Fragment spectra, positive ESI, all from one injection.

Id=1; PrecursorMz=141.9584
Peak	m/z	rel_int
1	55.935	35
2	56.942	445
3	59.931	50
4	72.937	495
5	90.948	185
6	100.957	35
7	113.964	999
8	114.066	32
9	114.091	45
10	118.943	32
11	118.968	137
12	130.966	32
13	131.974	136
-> Likely inorganic or metal-containing ion. Confidence 0.80. RT = 2.6 min

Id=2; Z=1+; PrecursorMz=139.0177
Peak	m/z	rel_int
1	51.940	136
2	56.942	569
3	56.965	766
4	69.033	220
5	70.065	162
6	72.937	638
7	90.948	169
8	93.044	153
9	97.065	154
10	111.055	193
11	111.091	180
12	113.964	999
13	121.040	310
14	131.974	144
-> Likely inorganic or metal-containing ion. Confidence 0.80. RT = 2.6 min

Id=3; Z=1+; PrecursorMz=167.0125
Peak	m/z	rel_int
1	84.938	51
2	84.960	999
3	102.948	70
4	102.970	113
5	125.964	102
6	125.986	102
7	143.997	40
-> Likely inorganic or metal-containing ion. Confidence 0.80. RT = 2.6 min

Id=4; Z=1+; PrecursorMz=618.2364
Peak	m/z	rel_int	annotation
1	70.065	97	C4H8N+
2	84.044	74	C4H6NO+
3	84.081	116	C5H10N+
4	86.096	116	C5H12N+
5	110.071	137
6	129.102	53
7	148.004	999	C2H7NNaO3S+
8	337.252	47	C24H33O+
9	359.234	55
10	395.255	346
11	484.248	145
12	502.259	239	C25H42O8S+•
13	520.270	544	C26H43NNaO6S+ (loss of H2O4S)
14	538.279	143	C26H45NNaO7S+ (loss of SO3)
-> [M+Na]+ of C26H45NO10S2; a weak lead is 3-Sulfocholyltaurine, CC(CCC(=O)NCCS(=O)(=O)O)C1CCC2C3C(O)CC4CC(OS(=O)(=O)O)CCC4(C)C3CC(O)C12C or something close to it. Confidence 0.51. RT = 2.6 min.
Possible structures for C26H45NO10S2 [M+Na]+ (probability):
3-Sulfocholyltaurine, CC(CCC(=O)NCCS(=O)(=O)O)C1CCC2C3C(O)CC4CC(OS(=O)(=O)O)CCC4(C)C3CC(O)C12C: 0.07
CC(CCC(=O)NCCS(=O)(=O)O)C1CCC2C3C(OS(=O)(=O)O)CC4CC(O)CCC4(C)C3CC(O)C12C: 0.07
CC(CCC(=O)NCCS(=O)(=O)O)C1CCC2C3C(OS(=O)(=O)O)C(O)C4CC(O)CCC4(C)C3CCC12C: 0.07
other: 0.79

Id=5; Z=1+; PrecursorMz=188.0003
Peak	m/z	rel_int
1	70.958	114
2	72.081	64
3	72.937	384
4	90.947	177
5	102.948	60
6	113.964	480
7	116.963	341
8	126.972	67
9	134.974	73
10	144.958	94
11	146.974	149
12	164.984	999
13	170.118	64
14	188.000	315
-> Likely inorganic or metal-containing ion. Confidence 0.80. RT = 2.6 min

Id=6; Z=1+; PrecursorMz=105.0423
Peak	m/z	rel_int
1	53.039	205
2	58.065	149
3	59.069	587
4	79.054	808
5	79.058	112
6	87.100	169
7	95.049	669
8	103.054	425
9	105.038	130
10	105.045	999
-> Ion formula probably C4H6N2Na+. Another ion of the same compound would help confirm this. RT = 2.7 min

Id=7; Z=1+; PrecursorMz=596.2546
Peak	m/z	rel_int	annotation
1	105.070	126	C8H9+
2	119.085	101	C9H11+
3	126.022	665	C2H8NO3S+
4	145.101	116	C11H13+
5	157.101	140	C12H13+
6	159.117	130	C12H15+
7	199.148	120	C15H19+
8	208.064	103	C7H14NO4S+
9	209.132	206	C16H17+
10	227.143	131	C16H19O+
11	319.241	168	C24H31+
12	337.252	388	C24H33O+
13	462.267	999
14	480.276	133
-> Ion formula probably C26H46NO10S2+. Confidence 0.90. RT = 2.7 min

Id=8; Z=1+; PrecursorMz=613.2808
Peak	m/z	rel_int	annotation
1	126.022	730	C2H8NO3S+
2	157.101	124	C12H13+
3	159.116	131	C12H15+
4	199.148	134	C15H19+
5	208.064	161	C7H14NO4S+
6	209.132	224
7	213.163	136	C16H21+
8	227.143	166	C16H19O+
9	319.241	205
10	337.252	403
11	462.266	999
12	480.277	554
13	498.288	421
14	516.298	158	C26H46NO7S+ (loss of H3NO3S)
-> Composition C26H49N2O10S2+; not identified further. Confidence 0.97. RT = 2.7 min

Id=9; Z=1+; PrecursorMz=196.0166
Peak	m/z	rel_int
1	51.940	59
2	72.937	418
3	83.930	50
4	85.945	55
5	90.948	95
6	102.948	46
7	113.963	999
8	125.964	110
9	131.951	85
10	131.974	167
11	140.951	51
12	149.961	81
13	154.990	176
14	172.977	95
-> Likely inorganic or metal-containing ion. Confidence 0.80. RT = 2.7 min

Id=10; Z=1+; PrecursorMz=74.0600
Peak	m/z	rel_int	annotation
1	56.050	494	C3H6N+ (loss of H2O)
2	57.034	222	C3H5O+ (loss of NH3)
3	57.045	54
4	57.070	58
5	74.060	999	C3H8NO+ precursor
-> Tentatively Aminoacetone, CC(=O)CN (C3H7NO, [M+H]+). Confidence 0.52. RT = 2.8 min.
Possible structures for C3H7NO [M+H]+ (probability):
Aminoacetone, CC(=O)CN: 0.52
other: 0.48

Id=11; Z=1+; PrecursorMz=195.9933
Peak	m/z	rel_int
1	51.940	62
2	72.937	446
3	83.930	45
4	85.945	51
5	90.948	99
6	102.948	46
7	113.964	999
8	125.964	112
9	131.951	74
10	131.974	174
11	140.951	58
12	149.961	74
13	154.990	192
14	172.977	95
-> Likely inorganic or metal-containing ion. Confidence 0.80. RT = 2.8 min

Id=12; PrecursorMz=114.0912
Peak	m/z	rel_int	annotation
1	55.054	9	C4H7+ (loss of C2H5NO)
2	67.054	9	C5H7+ (loss of CH5NO)
3	68.049	22	C4H6N+ (loss of C2H6O)
4	69.070	60	C5H9+ (loss of CH3NO)
5	70.037	11
6	72.081	14	C4H10N+ (loss of C2H2O)
7	72.937	110
8	79.054	84	C6H7+ (loss of H2O + NH3)
9	86.060	9	C4H8NO+ (loss of C2H4)
10	86.071	15
11	90.948	24
12	96.081	57	C6H10N+ (loss of H2O)
13	97.065	24	C6H9O+ (loss of NH3)
14	114.091	999	C6H12NO+ precursor
-> Tentatively Caprolactam, OC1=NCCCCC1 (C6H11NO, [M+H]+). Confidence 0.68. RT = 2.8 min.
Possible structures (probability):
Caprolactam, OC1=NCCCCC1 as [M+H]+: 0.68
Aminocaproic acid, NCCCCCC(=O)O as [M+H-H2O]+: 0.04
other: 0.28

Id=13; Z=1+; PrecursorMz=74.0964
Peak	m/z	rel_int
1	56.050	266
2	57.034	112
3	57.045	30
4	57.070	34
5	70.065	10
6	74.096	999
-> Ion formula probably C4H12N+. RT = 2.9 min

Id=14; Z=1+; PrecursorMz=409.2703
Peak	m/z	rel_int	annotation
1	55.054	48	C4H7+
2	57.034	92	C3H5O+
3	57.070	81	C4H9+
4	67.054	39
5	69.070	106	C5H9+
6	71.086	43	C5H11+
7	81.070	57	C6H9+
8	83.086	102	C6H11+
9	95.085	43	C7H11+
10	97.101	82	C7H13+
11	111.117	32
12	113.000	999	CH6O4P+
13	169.026	753	C4H10O5P+
-> Ion C20H42O6P+, likely [M+H]+ of C20H41O6P; structure open. Confidence 0.90. RT = 2.9 min.
Possible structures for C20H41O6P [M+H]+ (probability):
CCCCCCCCCCCCCCCC1OCC(COP(=O)(O)OC)O1 (in silico): 0.19
other: 0.81

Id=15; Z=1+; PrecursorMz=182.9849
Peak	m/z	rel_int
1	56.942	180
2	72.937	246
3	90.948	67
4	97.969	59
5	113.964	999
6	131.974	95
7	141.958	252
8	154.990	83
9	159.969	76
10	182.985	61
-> Likely inorganic or metal-containing ion. Confidence 0.80. RT = 2.9 min

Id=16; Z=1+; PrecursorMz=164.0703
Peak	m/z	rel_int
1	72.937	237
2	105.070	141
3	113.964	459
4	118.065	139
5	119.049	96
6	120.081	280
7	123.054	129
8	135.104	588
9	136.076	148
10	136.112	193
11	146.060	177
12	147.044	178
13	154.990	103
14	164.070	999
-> Ion C9H10NO2+, likely [M+H]+ of C9H9NO2; structure open. RT = 2.9 min

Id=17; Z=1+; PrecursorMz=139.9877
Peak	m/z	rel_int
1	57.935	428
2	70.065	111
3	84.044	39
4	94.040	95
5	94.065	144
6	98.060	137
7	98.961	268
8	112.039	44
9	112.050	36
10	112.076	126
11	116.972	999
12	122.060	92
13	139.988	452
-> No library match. No formula scored well. RT = 3.0 min

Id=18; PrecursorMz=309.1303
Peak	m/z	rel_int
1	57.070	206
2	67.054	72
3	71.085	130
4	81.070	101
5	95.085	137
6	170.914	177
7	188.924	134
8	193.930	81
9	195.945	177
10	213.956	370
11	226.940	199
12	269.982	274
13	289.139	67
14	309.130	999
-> Ion formula probably C14H22NaO6+. Another ion of the same compound would help confirm this. RT = 3.0 min

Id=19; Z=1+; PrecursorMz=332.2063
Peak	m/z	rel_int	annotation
1	57.070	999	C4H9+
2	67.054	280	C5H7+
3	71.086	563	C5H11+
4	81.070	351	C6H9+
5	85.101	265	C6H13+
6	86.096	328	C5H12N+
7	95.085	516	C7H11+
8	181.930	306
9	227.935	519
10	240.099	445
11	283.962	361
12	313.973	317
13	314.029	437
14	314.084	255
-> Ion formula probably C16H30NO6+. A better scan would help confirm this. Confidence 0.78. RT = 3.0 min

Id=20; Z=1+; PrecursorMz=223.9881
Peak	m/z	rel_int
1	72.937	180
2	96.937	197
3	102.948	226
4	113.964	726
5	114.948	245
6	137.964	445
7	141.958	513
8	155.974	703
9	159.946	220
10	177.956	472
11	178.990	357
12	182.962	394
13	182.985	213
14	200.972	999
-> Likely inorganic or metal-containing ion. Confidence 0.80. RT = 3.0 min

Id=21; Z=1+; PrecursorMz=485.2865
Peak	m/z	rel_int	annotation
1	57.034	60	C3H5O+
2	57.070	264	C4H9+
3	71.086	192	C5H11+
4	81.070	86	C6H9+
5	83.086	61	C6H11+
6	85.101	89	C6H13+
7	95.085	110	C7H11+
8	98.984	196	H4O4P+
9	109.101	55	C8H13+
10	155.010	134	C3H8O5P+
11	313.273	999	C19H37O3+ (loss of C3H9O6P)
12	342.307	88
13	344.314	171
14	449.265	61	C22H42O7P+ (loss of 2 H2O)
-> Tentatively the lipid LPG 16:0 (C22H45O9P, [M+H]+). Confidence 0.67. RT = 3.0 min

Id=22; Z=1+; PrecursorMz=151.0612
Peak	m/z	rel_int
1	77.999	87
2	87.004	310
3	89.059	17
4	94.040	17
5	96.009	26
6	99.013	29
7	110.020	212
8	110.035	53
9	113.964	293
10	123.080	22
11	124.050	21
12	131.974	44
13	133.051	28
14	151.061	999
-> Composition C6H7N4O+; not identified further. A better scan would help confirm this. RT = 3.0 min

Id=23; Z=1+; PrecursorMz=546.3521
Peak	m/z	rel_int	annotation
1	60.081	55	C3H10N+
2	67.054	50	C5H7+
3	71.073	42
4	81.070	63	C6H9+
5	86.096	227	C5H12N+
6	88.039	80	C3H6NO2+
7	91.054	50	C7H7+
8	104.107	999	C5H14NO+
9	146.981	138	C2H5NaO4P+
10	184.073	87
11	341.303	71	C21H41O3+
12	361.273	86	C23H37O3+ (loss of C3H17NNaO4P)
13	487.279	337	C23H45NaO7P+ (loss of C3H9N)
14	546.352	287	C26H54NNaO7P+ precursor
-> Ion C26H54NNaO7P+, likely [M+Na]+ of C26H54NO7P; structure open. Confidence 0.96. RT = 3.0 min

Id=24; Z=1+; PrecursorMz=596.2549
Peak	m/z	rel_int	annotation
1	95.085	92	C7H11+
2	105.070	108	C8H9+
3	126.022	607	C2H8NO3S+
4	145.101	94	C11H13+
5	157.101	117	C12H13+
6	159.117	125	C12H15+
7	199.148	122	C15H19+
8	208.063	111	C7H14NO4S+
9	209.132	201	C16H17+
10	227.143	113	C16H19O+
11	319.241	160	C24H31+
12	337.252	378	C24H33O+
13	462.267	999
14	480.276	142
-> Ion formula probably C26H46NO10S2+. Confidence 0.90. RT = 3.0 min

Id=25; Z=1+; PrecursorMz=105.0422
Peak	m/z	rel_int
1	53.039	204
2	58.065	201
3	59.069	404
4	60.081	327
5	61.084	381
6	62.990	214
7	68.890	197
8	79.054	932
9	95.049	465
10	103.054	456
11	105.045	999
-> Composition C4H6N2Na+; not identified further. Another ion of the same compound would help confirm this. RT = 3.0 min

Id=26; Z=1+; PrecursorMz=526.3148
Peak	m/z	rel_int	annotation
1	57.070	352	C4H9+
2	60.045	143	C2H6NO+
3	71.086	217	C5H11+
4	85.101	117	C6H13+
5	86.096	165	C5H12N+
6	88.039	794	C3H6NO2+
7	95.085	142	C7H11+
8	98.984	374	H4O4P+
9	104.107	303	C5H14NO+
10	106.050	313	C3H8NO3+
11	155.010	284	C3H8O5P+
12	184.073	251	C5H15NO4P+
13	341.304	999	C21H41O3+ (loss of C3H8NO6P)
14	421.271	221	C21H42O6P+ (loss of C3H7NO3)
-> Tentatively the lipid LPS 18:0 (C24H48NO9P, [M+H]+). Confidence 0.68. RT = 3.0 min

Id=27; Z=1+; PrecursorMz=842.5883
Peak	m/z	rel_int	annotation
1	60.081	60	C3H10N+
2	71.073	41
3	86.096	311	C5H12N+
4	98.984	39
5	104.107	31
6	125.000	198	C2H6O4P+
7	184.073	999	C5H15NO4P+
-> Tentatively the lipid PC 38:4;O2 (C46H84NO10P, [M+H]+). Confidence 0.69. RT = 3.1 min

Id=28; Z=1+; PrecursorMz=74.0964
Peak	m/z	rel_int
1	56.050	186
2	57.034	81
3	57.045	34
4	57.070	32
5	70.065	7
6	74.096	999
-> Ion formula probably C4H12N+. RT = 3.1 min

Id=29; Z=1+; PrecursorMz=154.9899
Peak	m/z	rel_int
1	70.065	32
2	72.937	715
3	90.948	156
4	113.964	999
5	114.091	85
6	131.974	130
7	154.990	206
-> Likely inorganic or metal-containing ion. Confidence 0.80. RT = 3.1 min

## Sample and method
Instrument: Q Exactive
Run type: blank
Method: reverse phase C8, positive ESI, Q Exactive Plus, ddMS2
Title: Mice GIMap Large-Intestine Positive
Repository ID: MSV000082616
